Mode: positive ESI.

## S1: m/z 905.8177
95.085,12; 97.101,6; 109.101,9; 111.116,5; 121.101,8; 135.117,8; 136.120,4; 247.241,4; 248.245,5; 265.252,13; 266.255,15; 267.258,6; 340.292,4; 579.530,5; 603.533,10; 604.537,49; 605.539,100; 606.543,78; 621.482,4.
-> By mass alone: 135.117 C10H15+, 121.101 C9H13+, 111.116 C8H15+, 109.101 C8H13+, 97.101 C7H13+, 95.085 C7H11+. Eluted at 4282 s.

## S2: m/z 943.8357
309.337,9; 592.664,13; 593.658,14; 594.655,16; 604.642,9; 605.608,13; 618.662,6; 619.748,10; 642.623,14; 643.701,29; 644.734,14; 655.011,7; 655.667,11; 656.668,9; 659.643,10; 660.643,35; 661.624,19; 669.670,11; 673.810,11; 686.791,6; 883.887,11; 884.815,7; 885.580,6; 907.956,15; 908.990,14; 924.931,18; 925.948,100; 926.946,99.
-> Composition C59H111N2O6+; not identified further. This ion alone may not settle the call. Eluted at 4283 s.

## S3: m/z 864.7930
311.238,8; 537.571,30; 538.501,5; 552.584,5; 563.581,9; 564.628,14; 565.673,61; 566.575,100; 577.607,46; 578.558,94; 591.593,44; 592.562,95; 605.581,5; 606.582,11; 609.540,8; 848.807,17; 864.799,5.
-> Best ion formula, uncertain: C54H106NO6+. This scan alone may not settle the call. Eluted at 4290 s.

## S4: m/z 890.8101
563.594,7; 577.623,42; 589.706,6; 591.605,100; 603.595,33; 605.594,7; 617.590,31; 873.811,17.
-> Best ion formula, uncertain: C56H108NO6+. This scan alone may not settle the call. Estimated probability 0.78. Eluted at 4294 s.
Assigned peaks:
- 591.605 C40H79O2+
- 873.811 C56H107NO5+•

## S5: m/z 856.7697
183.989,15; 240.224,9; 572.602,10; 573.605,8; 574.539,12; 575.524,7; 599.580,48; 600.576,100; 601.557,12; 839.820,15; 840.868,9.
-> Best ion formula, uncertain: C55H102NO5+. This scan alone may not settle the call. Eluted at 4295 s.

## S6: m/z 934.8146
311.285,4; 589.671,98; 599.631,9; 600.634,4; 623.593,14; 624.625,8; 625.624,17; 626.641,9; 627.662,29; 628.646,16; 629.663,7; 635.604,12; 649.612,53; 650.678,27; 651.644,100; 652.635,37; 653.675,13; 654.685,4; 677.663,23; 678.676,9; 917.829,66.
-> Best ion formula, uncertain: C61H108NO5+. This scan alone may not settle the call. Eluted at 4296 s.

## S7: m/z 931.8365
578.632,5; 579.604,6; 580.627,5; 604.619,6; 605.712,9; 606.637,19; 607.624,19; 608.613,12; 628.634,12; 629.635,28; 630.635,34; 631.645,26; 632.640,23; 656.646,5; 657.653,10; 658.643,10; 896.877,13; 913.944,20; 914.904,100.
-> Best ion formula, uncertain: C58H111N2O6+. This ion alone may not settle the call. Eluted at 4300 s.

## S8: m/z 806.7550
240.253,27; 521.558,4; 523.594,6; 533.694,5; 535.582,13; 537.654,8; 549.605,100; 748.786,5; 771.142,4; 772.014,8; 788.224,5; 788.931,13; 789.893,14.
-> Best ion formula, uncertain: C51H100NO5+. This scan alone may not settle the call. Eluted at 4301 s.

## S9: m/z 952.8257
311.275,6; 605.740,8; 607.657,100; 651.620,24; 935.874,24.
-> Best ion formula, uncertain: C61H110NO6+. Eluted at 4303 s.

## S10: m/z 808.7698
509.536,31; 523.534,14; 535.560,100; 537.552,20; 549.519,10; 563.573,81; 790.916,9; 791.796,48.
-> Best ion formula, uncertain: C51H102NO5+. Much of the strong signal is not assigned to this ion. Eluted at 4304 s.

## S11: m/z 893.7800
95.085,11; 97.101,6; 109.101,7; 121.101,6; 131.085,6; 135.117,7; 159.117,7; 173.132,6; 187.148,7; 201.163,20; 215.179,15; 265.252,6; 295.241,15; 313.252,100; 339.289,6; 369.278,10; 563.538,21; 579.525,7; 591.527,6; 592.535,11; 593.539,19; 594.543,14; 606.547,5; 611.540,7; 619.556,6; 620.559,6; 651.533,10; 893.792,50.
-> By mass alone: 173.132 C13H17+, 159.117 C12H15+, 135.117 C10H15+, 131.085 C10H11+, 121.101 C9H13+, 109.101 C8H13+, 97.101 C7H13+, 95.085 C7H11+. Eluted at 4305 s.

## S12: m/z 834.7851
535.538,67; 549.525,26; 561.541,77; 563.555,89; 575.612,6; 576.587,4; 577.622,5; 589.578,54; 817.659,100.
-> Best ion formula, uncertain: C53H104NO5+. Much of the strong signal is not assigned to this ion. Eluted at 4306 s.

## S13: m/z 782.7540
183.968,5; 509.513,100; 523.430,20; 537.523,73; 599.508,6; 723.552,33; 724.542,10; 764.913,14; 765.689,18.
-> Best ion formula, uncertain: C49H100NO5+. Estimated probability 0.65. Eluted at 4307 s.
Assigned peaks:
- 537.523 C35H69O3+

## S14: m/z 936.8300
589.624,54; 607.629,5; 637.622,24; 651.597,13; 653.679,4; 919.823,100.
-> Best ion formula, uncertain: C61H110NO5+. This scan alone may not settle the call. Eluted at 4308 s.

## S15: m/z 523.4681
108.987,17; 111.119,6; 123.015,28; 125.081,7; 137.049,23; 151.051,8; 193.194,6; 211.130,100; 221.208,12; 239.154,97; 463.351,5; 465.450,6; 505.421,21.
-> Composition C33H63O4+; not identified further. This scan alone may not settle the call. Eluted at 4310 s.

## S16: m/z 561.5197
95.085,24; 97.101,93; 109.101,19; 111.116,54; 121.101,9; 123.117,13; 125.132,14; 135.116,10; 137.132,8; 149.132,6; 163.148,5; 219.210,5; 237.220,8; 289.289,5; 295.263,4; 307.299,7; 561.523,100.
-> Ranked ion formulas (unconfirmed): C37H69O3+ 0.87. Under C37H69O3+: fragments: 307.299 C21H39O+, 295.263 C19H35O2+, 237.220 C16H29O+, 219.210 C16H27+, 163.148 C12H19+, 149.132 C11H17+, 137.132 C10H17+, 135.116 C10H15+, 125.132 C9H17+, 123.117 C9H15+, 121.101 C9H13+, 111.116 C8H15+, 109.101 C8H13+, 97.101 C7H13+, 95.085 C7H11+. Eluted at 4312 s.

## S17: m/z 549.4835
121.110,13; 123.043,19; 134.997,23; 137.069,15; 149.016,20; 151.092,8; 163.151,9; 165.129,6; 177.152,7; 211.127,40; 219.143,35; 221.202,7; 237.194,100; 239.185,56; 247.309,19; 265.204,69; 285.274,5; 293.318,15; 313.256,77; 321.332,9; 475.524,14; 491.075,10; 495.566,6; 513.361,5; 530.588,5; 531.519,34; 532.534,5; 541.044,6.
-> Composition C35H65O4+; not identified further. This scan alone may not settle the call. Much of the strong signal is not assigned to this ion. Eluted at 4312 s.

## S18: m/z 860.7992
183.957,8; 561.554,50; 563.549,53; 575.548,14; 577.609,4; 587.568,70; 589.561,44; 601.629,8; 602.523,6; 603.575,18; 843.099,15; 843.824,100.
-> Best ion formula, uncertain: C55H106NO5+. This scan alone may not settle the call. Eluted at 4313 s.

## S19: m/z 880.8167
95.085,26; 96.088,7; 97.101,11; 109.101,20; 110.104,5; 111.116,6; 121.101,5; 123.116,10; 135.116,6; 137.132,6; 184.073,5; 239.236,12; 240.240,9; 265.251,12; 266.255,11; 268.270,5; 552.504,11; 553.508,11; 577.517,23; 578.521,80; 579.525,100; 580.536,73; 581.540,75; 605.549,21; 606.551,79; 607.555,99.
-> Best ion formula, uncertain: C55H108NO6+. The selected precursor is its M+2 isotope peak. Eluted at 4314 s.

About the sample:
Organism or sample type: Homo sapiens
Acquired on: LTQ Orbitrap Velos
This injection: time: 3 hours; method: lipidomics, positive mode; treatment: MERS-CoV expressing RFP infection; material: Calu-3 2B4 cells
Title: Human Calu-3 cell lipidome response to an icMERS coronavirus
